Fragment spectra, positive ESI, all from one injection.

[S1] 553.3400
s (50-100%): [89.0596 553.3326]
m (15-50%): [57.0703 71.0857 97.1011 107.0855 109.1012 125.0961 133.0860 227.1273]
Best ion formula, uncertain: C28H50NaO9+. tR 5.3 min.
Annotated peaks: 553.3326: C28H50NaO9+ precursor | 227.1273: C12H19O4+ | 133.0860: C6H13O3+ | 109.1012: C8H13+ | 107.0855: C8H11+ | 97.1011: C7H13+ | 89.0596: C4H9O2+ | 71.0857: C5H11+ | 57.0703: C4H9+

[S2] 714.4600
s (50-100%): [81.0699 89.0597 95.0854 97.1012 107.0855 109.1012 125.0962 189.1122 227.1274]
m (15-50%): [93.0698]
By mass alone: 109.1012 C8H13+, 107.0855 C8H11+, 97.1012 C7H13+, 95.0854 C7H11+, 93.0698 C7H9+, 89.0597 C4H9O2+, 81.0699 C6H9+. Often a marker: 89.0597 (polyethylene glycol unit); isomers are possible. Candidate ion formulas, none certain: C34H68NO14+ (100% of fragment height). tR 5.3 min.

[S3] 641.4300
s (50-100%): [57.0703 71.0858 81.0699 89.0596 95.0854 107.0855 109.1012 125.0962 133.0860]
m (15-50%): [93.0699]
By mass alone: 109.1012 C8H13+, 107.0855 C8H11+, 95.0854 C7H11+, 93.0699 C7H9+, 89.0596 C4H9O2+, 81.0699 C6H9+, 71.0858 C5H11+, 57.0703 C4H9+. Often a marker: 89.0596 (polyethylene glycol unit); isomers are possible. tR 5.4 min.

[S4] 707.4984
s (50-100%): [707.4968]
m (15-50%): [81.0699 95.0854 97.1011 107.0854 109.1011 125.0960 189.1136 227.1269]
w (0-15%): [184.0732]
By mass alone: 109.1011 C8H13+, 107.0854 C8H11+, 97.1011 C7H13+, 95.0854 C7H11+, 81.0699 C6H9+. tR 5.4 min.

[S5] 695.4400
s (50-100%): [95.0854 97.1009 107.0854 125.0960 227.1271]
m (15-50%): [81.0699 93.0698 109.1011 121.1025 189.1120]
By mass alone: 109.1011 C8H13+, 107.0854 C8H11+, 97.1009 C7H13+, 95.0854 C7H11+, 93.0698 C7H9+, 81.0699 C6H9+. tR 5.4 min.

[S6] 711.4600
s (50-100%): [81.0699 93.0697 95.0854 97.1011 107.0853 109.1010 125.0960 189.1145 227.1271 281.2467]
By mass alone: 109.1010 C8H13+, 107.0853 C8H11+, 97.1011 C7H13+, 95.0854 C7H11+, 93.0697 C7H9+, 81.0699 C6H9+. Candidate ion formulas, none certain: C46H63O6+ (91% of fragment height). tR 5.5 min.

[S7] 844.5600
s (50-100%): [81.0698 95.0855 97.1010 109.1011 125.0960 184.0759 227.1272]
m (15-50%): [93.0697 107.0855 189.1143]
By mass alone: 109.1011 C8H13+, 107.0855 C8H11+, 97.1010 C7H13+, 95.0855 C7H11+, 93.0697 C7H9+, 81.0698 C6H9+. tR 5.6 min.

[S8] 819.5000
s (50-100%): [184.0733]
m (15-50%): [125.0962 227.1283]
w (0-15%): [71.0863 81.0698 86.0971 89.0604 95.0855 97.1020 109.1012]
By mass alone: 109.1012 C8H13+, 97.1020 C7H13+, 95.0855 C7H11+, 89.0604 C4H9O2+, 86.0971 C5H12N+, 81.0698 C6H9+, 71.0863 C5H11+. tR 5.6 min.

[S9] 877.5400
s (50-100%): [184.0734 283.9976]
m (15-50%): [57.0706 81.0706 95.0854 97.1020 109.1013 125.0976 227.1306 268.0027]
By mass alone: 109.1013 C8H13+, 97.1020 C7H13+, 95.0854 C7H11+, 81.0706 C6H9+, 57.0706 C4H9+. tR 5.6 min.

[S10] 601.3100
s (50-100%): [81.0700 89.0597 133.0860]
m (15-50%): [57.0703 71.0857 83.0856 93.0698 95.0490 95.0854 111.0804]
By mass alone: 95.0854 C7H11+, 93.0698 C7H9+, 89.0597 C4H9O2+, 83.0856 C6H11+, 81.0700 C6H9+, 71.0857 C5H11+, 57.0703 C4H9+. Often a marker: 89.0597 (polyethylene glycol unit); isomers are possible. tR 5.6 min.

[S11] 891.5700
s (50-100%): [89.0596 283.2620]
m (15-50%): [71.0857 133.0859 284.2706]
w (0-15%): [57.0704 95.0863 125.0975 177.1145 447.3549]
By mass alone: 95.0863 C7H11+, 89.0596 C4H9O2+, 71.0857 C5H11+, 57.0704 C4H9+. Often a marker: 89.0596 (polyethylene glycol unit); isomers are possible. tR 5.6 min.

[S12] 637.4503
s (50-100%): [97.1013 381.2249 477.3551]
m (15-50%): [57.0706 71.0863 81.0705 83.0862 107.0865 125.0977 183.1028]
By mass alone: 107.0865 C8H11+, 97.1013 C7H13+, 83.0862 C6H11+, 81.0705 C6H9+, 71.0863 C5H11+, 57.0706 C4H9+. tR 5.9 min.

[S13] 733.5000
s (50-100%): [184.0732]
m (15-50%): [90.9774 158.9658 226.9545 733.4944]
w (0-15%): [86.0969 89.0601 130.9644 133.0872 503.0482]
By mass alone: 89.0601 C4H9O2+, 86.0969 C5H12N+. tR 6.0 min.

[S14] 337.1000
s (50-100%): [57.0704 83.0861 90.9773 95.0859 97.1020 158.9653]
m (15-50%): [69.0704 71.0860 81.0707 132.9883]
By mass alone: 97.1020 C7H13+, 95.0859 C7H11+, 83.0861 C6H11+, 81.0707 C6H9+, 71.0860 C5H11+, 69.0704 C5H9+, 57.0704 C4H9+. tR 6.1 min.

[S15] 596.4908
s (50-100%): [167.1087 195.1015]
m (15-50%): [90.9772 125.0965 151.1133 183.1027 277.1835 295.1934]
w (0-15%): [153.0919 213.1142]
Composition C35H66NO6+; not identified further. This scan alone may not settle the call. Estimated probability 0.90. tR 6.3 min.
Annotated peaks: 195.1015: C11H15O3+ | 183.1027: C10H15O3+ | 153.0919: C9H13O2+

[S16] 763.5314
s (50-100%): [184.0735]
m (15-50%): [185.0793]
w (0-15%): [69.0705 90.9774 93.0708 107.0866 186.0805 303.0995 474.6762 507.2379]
By mass alone: 107.0866 C8H11+, 93.0708 C7H9+, 69.0705 C5H9+. tR 6.6 min.

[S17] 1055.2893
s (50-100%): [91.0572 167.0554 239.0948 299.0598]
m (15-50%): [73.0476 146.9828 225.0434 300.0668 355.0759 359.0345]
Reads as siloxane background ion. Estimated probability 0.95. tR 6.7 min.

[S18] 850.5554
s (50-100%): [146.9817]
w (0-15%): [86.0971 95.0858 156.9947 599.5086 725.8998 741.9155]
By mass alone: 95.0858 C7H11+, 86.0971 C5H12N+. tR 7.2 min.

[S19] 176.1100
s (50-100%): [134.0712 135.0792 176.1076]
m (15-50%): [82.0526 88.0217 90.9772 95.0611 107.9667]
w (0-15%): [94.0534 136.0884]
Unknown. tR 7.4 min.

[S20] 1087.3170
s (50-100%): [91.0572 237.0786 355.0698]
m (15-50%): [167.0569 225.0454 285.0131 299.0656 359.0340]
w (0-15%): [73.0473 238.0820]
Reads as siloxane background ion. Estimated probability 0.95. tR 7.5 min.

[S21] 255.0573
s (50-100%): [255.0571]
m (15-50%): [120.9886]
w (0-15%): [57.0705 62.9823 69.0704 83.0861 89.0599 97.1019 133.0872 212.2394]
By mass alone: 89.0599 C4H9O2+. Often a marker: 89.0599 (polyethylene glycol unit); isomers are possible. tR 7.6 min.

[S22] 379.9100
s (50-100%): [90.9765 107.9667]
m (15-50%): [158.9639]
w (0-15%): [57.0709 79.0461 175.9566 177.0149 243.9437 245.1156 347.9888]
Reads as inorganic or metal-containing ion. Estimated probability 0.80. tR 7.6 min.

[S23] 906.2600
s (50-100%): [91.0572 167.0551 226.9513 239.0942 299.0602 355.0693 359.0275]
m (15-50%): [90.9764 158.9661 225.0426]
Reads as siloxane background ion. Estimated probability 0.95. tR 7.6 min.

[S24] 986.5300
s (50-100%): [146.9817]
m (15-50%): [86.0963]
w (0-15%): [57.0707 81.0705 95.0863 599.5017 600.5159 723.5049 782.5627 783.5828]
By mass alone: 95.0863 C7H11+, 86.0963 C5H12N+, 81.0705 C6H9+. tR 7.7 min.

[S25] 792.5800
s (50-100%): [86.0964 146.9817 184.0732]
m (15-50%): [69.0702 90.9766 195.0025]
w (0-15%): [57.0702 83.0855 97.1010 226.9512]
By mass alone: 97.1010 C7H13+, 86.0964 C5H12N+, 83.0855 C6H11+, 69.0702 C5H9+, 57.0702 C4H9+. tR 7.7 min.

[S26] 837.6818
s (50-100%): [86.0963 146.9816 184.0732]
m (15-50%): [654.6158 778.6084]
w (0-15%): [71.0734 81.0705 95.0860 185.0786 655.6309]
Precursor loses C3H9N to 778.6084. By mass alone: 95.0860 C7H11+, 86.0963 C5H12N+. tR 7.7 min.

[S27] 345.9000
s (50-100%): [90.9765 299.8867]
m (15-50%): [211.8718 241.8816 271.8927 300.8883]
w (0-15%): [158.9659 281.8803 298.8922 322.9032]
Reads as inorganic or metal-containing ion. Estimated probability 0.80. tR 7.7 min.

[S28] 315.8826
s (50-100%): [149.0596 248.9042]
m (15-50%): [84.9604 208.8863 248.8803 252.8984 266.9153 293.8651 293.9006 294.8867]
Reads as inorganic or metal-containing ion. Estimated probability 0.80. tR 8.0 min.

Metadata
Species: Homo sapiens
Mass spectrometer: Q Exactive
Preparation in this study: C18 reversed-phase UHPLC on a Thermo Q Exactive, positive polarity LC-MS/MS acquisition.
Method: C18 RP-UHPLC, positive mode, Q Exactive
Material: feces
Study: ONR HumanStudy
Keywords: Sleep
